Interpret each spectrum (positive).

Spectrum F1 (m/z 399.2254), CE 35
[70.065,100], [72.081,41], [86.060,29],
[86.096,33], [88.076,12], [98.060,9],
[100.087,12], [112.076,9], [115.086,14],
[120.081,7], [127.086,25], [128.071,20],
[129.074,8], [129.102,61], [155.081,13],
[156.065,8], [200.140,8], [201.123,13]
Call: Small ions: 156.065 C7H10NO3+, 155.081 C7H11N2O2+, 129.102 C6H13N2O+, 128.071 C6H10NO2+, 127.086 C6H11N2O+, 120.081 C8H10N+, 115.086 C5H11N2O+, 112.076 C6H10NO+, 100.087 C4H10N3+, 98.060 C5H8NO+, 88.076 C4H10NO+, 86.096 C5H12N+, 86.060 C4H8NO+, 72.081 C4H10N+, 70.065 C4H8N+. Formula: undetermined. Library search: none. The spectrum may be mixed. Elutes at 1.7 min.

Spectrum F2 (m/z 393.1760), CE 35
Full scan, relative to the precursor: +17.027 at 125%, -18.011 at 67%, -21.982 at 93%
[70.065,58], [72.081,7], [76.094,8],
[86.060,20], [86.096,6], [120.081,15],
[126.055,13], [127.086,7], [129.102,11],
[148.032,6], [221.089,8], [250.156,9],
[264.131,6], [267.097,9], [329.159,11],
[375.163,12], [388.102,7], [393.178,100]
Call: Best ion formula, uncertain: C18H25N4O6+. A better scan would help confirm this. (p = 0.77). Elutes at 1.7 min.
Peak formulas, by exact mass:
70.065: C4H8N+
72.081: C4H10N+
86.060: C4H8NO+
86.096: C5H12N+
120.081: C8H10N+
126.055: C6H8NO2+
127.086: C6H11N2O+
129.102: C6H13N2O+
250.156: C13H20N3O2+
267.097: C12H15N2O5+
393.178: C18H25N4O6+ precursor

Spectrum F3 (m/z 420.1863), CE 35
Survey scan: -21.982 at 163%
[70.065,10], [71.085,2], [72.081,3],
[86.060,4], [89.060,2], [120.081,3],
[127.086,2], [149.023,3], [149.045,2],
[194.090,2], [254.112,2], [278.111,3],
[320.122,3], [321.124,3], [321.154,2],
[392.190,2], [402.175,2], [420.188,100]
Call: Precursor loses H2O to 402.175, CO to 392.190. Small ions: 127.086 C6H11N2O+, 120.081 C8H10N+, 89.060 C4H9O2+, 86.060 C4H8NO+, 72.081 C4H10N+, 71.085 C5H11+, 70.065 C4H8N+. Formula: undetermined. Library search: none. Elutes at 1.7 min.

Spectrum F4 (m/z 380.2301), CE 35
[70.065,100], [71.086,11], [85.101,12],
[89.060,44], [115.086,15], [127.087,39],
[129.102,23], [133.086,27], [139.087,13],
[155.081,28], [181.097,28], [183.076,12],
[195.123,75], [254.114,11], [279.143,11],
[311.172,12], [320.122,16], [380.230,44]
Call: Small ions: 155.081 C7H11N2O2+, 139.087 C7H11N2O+, 129.102 C6H13N2O+, 127.087 C6H11N2O+, 115.086 C5H11N2O+, 89.060 C4H9O2+, 85.101 C6H13+, 71.086 C5H11+, 70.065 C4H8N+. Formula: undetermined. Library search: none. The spectrum may be mixed. Elutes at 1.7 min.

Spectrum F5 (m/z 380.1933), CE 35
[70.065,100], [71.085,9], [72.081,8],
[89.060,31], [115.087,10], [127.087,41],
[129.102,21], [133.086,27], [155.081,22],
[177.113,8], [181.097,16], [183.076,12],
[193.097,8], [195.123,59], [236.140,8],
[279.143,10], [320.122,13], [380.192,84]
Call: Candidate ion formulas, none certain: C17H26N5O5+ (89% of fragment height). Top candidate: [M+H]+ of C17H25N5O5. If C17H26N5O5+: assigned ions: 236.140 C12H18N3O2+, 195.123 C8H19O5+, 193.097 C10H13N2O2+, 183.076 C8H11N2O3+, 181.097 C9H13N2O2+, 155.081 C7H11N2O2+, 129.102 C6H13N2O+, 127.087 C6H11N2O+, 115.087 C5H11N2O+, 72.081 C4H10N+, 71.085 C5H11+, 70.065 C4H8N+. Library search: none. The spectrum may be mixed. Elutes at 1.7 min.

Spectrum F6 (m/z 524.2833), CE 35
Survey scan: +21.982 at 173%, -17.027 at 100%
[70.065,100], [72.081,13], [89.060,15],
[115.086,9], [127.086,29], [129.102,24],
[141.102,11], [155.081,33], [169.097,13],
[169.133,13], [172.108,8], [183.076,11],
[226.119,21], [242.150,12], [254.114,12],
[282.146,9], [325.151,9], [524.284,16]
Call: Best ion formula, uncertain: C22H47KNO10+. Another ion of the same compound would help confirm this. Elutes at 1.7 min.

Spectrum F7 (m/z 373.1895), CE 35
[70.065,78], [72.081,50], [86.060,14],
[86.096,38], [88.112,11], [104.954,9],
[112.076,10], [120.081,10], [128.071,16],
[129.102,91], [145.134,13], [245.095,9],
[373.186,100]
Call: Small ions: 145.134 C7H17N2O+, 129.102 C6H13N2O+, 128.071 C6H10NO2+, 120.081 C8H10N+, 112.076 C6H10NO+, 88.112 C5H14N+, 86.096 C5H12N+, 86.060 C4H8NO+, 72.081 C4H10N+, 70.065 C4H8N+. Formula: undetermined. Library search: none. The spectrum may be mixed. Elutes at 1.7 min.

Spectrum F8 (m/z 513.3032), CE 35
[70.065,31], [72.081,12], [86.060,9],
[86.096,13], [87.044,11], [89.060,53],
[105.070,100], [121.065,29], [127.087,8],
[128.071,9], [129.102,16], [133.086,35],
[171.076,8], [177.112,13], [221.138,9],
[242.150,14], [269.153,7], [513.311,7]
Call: Small ions: 171.076 C7H11N2O3+, 129.102 C6H13N2O+, 128.071 C6H10NO2+, 127.087 C6H11N2O+, 121.065 C8H9O+, 105.070 C8H9+, 89.060 C4H9O2+, 87.044 C4H7O2+, 86.096 C5H12N+, 86.060 C4H8NO+, 72.081 C4H10N+, 70.065 C4H8N+. Candidate ion formulas, none certain: C23H41N6O7+ (100% of fragment height). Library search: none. The spectrum may be mixed. Elutes at 1.7 min.

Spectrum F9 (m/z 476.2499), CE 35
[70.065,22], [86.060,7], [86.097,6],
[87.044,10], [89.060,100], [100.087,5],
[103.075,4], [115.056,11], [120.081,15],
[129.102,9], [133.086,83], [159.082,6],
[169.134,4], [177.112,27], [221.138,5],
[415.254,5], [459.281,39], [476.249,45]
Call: Best ion formula, uncertain: C23H34N5O6+. This spectrum alone may not be enough to confirm it. (p = 0.59) The spectrum may be mixed. Elutes at 1.7 min.
Peak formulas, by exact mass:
70.065: C4H8N+
86.060: C4H8NO+
86.097: C5H12N+
87.044: C4H7O2+
100.087: C4H10N3+
103.075: C5H11O2+
120.081: C8H10N+
129.102: C6H13N2O+
169.134: C9H17N2O+
476.249: C23H34N5O6+ precursor

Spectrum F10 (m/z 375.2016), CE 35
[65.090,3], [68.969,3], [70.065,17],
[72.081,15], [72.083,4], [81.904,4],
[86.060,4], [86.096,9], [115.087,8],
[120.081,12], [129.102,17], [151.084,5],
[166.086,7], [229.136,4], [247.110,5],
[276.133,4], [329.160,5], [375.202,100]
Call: Small ions: 129.102 C6H13N2O+, 120.081 C8H10N+, 115.087 C5H11N2O+, 86.096 C5H12N+, 86.060 C4H8NO+, 72.081 C4H10N+, 70.065 C4H8N+. Formula: undetermined. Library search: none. The spectrum may be mixed. Elutes at 1.7 min.

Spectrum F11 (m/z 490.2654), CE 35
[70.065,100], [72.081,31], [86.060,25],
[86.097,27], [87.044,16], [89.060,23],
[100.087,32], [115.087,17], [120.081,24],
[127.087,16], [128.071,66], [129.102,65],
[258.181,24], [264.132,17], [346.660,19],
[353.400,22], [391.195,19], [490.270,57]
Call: Best ion formula, uncertain: C24H36N5O6+. A better scan would help confirm this. (p = 0.73) The spectrum may be mixed. Elutes at 1.7 min.
Peak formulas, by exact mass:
70.065: C4H8N+
72.081: C4H10N+
86.060: C4H8NO+
86.097: C5H12N+
87.044: C4H7O2+
100.087: C4H10N3+
115.087: C5H11N2O+
120.081: C8H10N+
127.087: C6H11N2O+
128.071: C6H10NO2+
129.102: C6H13N2O+
258.181: C12H24N3O3+
490.270: C24H36N5O6+ precursor

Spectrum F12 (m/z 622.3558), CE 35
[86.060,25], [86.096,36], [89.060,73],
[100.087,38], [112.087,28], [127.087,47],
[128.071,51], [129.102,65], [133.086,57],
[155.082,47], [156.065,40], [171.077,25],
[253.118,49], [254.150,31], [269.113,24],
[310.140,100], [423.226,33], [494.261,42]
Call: Small ions: 171.077 C7H11N2O3+, 156.065 C7H10NO3+, 155.082 C7H11N2O2+, 129.102 C6H13N2O+, 128.071 C6H10NO2+, 127.087 C6H11N2O+, 112.087 C5H10N3+, 100.087 C4H10N3+, 89.060 C4H9O2+, 86.096 C5H12N+, 86.060 C4H8NO+. Candidate ion formulas, none certain: C28H52N3O12+ (96% of fragment height). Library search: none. The spectrum may be mixed. Elutes at 1.7 min.

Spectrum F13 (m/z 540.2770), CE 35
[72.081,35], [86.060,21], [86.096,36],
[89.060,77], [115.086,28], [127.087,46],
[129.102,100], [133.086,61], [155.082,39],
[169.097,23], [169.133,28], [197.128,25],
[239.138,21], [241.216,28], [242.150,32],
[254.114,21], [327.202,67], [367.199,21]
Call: Small ions: 169.133 C9H17N2O+, 169.097 C8H13N2O2+, 155.082 C7H11N2O2+, 129.102 C6H13N2O+, 127.087 C6H11N2O+, 115.086 C5H11N2O+, 89.060 C4H9O2+, 86.096 C5H12N+, 86.060 C4H8NO+, 72.081 C4H10N+. Formula: undetermined. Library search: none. Elutes at 1.7 min.

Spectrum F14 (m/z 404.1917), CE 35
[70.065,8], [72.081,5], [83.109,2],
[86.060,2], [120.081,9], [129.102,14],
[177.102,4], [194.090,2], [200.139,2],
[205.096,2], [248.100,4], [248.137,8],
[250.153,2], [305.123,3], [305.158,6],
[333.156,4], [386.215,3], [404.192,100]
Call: Small ions: 129.102 C6H13N2O+, 120.081 C8H10N+, 86.060 C4H8NO+, 72.081 C4H10N+, 70.065 C4H8N+. Formula: undetermined. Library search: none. The spectrum may be mixed. Elutes at 1.7 min.

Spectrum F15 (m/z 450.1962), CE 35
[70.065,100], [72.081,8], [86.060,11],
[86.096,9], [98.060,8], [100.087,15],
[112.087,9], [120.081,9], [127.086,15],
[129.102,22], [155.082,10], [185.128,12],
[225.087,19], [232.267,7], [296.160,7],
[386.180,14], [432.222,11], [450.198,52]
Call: Small ions: 155.082 C7H11N2O2+, 129.102 C6H13N2O+, 127.086 C6H11N2O+, 120.081 C8H10N+, 112.087 C5H10N3+, 100.087 C4H10N3+, 98.060 C5H8NO+, 86.096 C5H12N+, 86.060 C4H8NO+, 72.081 C4H10N+, 70.065 C4H8N+. Formula: undetermined. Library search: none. The spectrum may be mixed. Elutes at 1.7 min.

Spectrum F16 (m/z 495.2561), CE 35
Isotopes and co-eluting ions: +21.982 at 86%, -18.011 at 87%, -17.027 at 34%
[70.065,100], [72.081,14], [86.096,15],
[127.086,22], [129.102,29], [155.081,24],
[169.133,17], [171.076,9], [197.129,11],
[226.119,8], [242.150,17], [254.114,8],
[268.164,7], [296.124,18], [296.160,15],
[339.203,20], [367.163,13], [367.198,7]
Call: Best ion formula, uncertain: C22H35N6O7+. (p = 0.67). Elutes at 1.7 min.
Peak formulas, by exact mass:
70.065: C4H8N+
72.081: C4H10N+
86.096: C5H12N+
127.086: C6H11N2O+
129.102: C6H13N2O+
155.081: C7H11N2O2+
169.133: C9H17N2O+
171.076: C7H11N2O3+
197.129: C10H17N2O2+
226.119: C10H16N3O3+
242.150: C11H20N3O3+
254.114: C11H16N3O4+
296.124: C13H18N3O5+
296.160: C14H22N3O4+
339.203: C16H27N4O4+
367.198: C17H27N4O5+

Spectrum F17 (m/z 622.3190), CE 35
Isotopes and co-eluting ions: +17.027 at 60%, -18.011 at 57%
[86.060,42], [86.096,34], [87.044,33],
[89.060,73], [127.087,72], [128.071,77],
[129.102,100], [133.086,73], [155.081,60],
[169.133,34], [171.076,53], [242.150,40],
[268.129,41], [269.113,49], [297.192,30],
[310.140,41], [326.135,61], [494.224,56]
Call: Small ions: 171.076 C7H11N2O3+, 169.133 C9H17N2O+, 155.081 C7H11N2O2+, 129.102 C6H13N2O+, 128.071 C6H10NO2+, 127.087 C6H11N2O+, 89.060 C4H9O2+, 87.044 C4H7O2+, 86.096 C5H12N+, 86.060 C4H8NO+. Candidate ion formulas, none certain: C27H48N3O13+ (100% of fragment height). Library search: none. Elutes at 1.7 min.

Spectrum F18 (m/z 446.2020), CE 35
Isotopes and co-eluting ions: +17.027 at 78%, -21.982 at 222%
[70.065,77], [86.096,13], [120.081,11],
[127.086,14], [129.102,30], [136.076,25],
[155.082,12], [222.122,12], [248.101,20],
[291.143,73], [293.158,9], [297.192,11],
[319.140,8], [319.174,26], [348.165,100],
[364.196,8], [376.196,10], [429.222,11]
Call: Best ion formula, uncertain: C19H29N5NaO6+. Another ion of the same compound would help confirm this. (p = 0.75). Elutes at 1.7 min.
Peak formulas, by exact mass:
70.065: C4H8N+
86.096: C5H12N+
120.081: C8H10N+
127.086: C6H11N2O+
129.102: C6H13N2O+
136.076: C8H10NO+
155.082: C7H11N2O2+
222.122: C9H17N3NaO2+
291.143: C12H20N4NaO3+
293.158: C12H22N4NaO3+
297.192: C14H25N4O3+
319.140: C15H19N4O4+
319.174: C14H24N4NaO3+
348.165: C14H23N5NaO4+ loss of C5H6O2
364.196: C15H27N5NaO4+ loss of C4H2O2

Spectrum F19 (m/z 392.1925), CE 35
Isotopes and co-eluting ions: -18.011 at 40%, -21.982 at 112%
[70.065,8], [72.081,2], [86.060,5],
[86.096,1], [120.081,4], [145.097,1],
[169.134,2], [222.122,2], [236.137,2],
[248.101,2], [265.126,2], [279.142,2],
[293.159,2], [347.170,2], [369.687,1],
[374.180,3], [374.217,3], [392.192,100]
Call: Precursor loses H2O to 374.180, CH3NO to 347.170. Small ions: 169.134 C9H17N2O+, 145.097 C6H13N2O2+, 120.081 C8H10N+, 86.096 C5H12N+, 86.060 C4H8NO+, 72.081 C4H10N+, 70.065 C4H8N+. Formula: undetermined. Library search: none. Elutes at 1.7 min.

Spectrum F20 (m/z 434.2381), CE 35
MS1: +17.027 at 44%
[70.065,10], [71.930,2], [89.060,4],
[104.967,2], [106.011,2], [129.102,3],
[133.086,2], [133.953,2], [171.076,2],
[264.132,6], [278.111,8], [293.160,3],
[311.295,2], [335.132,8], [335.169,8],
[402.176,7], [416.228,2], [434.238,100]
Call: Precursor loses H2O to 416.228. Small ions: 171.076 C7H11N2O3+, 129.102 C6H13N2O+, 89.060 C4H9O2+, 70.065 C4H8N+. Formula: undetermined. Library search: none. Elutes at 1.7 min.

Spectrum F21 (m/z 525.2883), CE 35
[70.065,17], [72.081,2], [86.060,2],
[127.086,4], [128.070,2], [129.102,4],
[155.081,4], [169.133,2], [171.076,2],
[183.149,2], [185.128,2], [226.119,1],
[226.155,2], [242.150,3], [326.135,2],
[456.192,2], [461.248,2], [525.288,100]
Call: Small ions: 171.076 C7H11N2O3+, 169.133 C9H17N2O+, 155.081 C7H11N2O2+, 129.102 C6H13N2O+, 128.070 C6H10NO2+, 127.086 C6H11N2O+, 86.060 C4H8NO+, 72.081 C4H10N+, 70.065 C4H8N+. Formula: undetermined. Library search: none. The spectrum may be mixed. Elutes at 1.7 min.

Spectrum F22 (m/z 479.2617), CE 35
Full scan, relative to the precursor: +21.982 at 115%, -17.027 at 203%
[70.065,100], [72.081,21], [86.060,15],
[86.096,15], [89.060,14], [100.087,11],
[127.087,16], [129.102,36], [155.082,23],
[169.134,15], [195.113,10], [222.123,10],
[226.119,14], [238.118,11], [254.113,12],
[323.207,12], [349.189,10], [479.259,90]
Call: Small ions: 169.134 C9H17N2O+, 155.082 C7H11N2O2+, 129.102 C6H13N2O+, 127.087 C6H11N2O+, 100.087 C4H10N3+, 89.060 C4H9O2+, 86.096 C5H12N+, 86.060 C4H8NO+, 72.081 C4H10N+, 70.065 C4H8N+. Candidate ion formulas, none certain: C22H35N6O6+ (93% of fragment height). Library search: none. Elutes at 1.7 min.

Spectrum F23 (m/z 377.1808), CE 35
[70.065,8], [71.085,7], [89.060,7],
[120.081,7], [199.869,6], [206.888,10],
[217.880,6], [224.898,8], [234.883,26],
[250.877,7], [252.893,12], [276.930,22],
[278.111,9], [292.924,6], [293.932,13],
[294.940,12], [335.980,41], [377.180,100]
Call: Best ion formula, uncertain: C16H26N4NaO5+. A better scan would help confirm this. The spectrum may be mixed. Elutes at 1.7 min.

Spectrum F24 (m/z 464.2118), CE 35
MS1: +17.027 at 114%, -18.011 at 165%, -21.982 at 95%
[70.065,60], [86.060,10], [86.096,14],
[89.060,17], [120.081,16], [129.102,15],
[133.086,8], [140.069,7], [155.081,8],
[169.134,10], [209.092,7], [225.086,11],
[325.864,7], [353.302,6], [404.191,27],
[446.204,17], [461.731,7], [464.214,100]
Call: Precursor loses C2H4O2 to 404.191. Small ions: 169.134 C9H17N2O+, 155.081 C7H11N2O2+, 129.102 C6H13N2O+, 120.081 C8H10N+, 89.060 C4H9O2+, 86.096 C5H12N+, 86.060 C4H8NO+, 70.065 C4H8N+. Candidate ion formulas, none certain: C19H31N5NaO7+ (78% of fragment height). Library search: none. Elutes at 1.7 min.

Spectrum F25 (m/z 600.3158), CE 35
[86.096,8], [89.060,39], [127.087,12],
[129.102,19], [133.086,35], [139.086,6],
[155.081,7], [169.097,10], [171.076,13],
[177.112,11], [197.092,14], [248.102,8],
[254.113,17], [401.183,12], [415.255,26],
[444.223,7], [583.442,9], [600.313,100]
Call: Small ions: 171.076 C7H11N2O3+, 169.097 C8H13N2O2+, 155.081 C7H11N2O2+, 129.102 C6H13N2O+, 127.087 C6H11N2O+, 89.060 C4H9O2+, 86.096 C5H12N+. Formula: undetermined. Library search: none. The spectrum may be mixed. Elutes at 1.7 min.

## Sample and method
Organism or sample type: Homo sapiens
Acquired on: Obitrap ID-X Tribrid
Time: 834 days post-mortem
Method: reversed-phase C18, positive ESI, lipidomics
Clinical group: deceased body donor
Decomposition stage: Skeletonised
Material: tibial bone
Project: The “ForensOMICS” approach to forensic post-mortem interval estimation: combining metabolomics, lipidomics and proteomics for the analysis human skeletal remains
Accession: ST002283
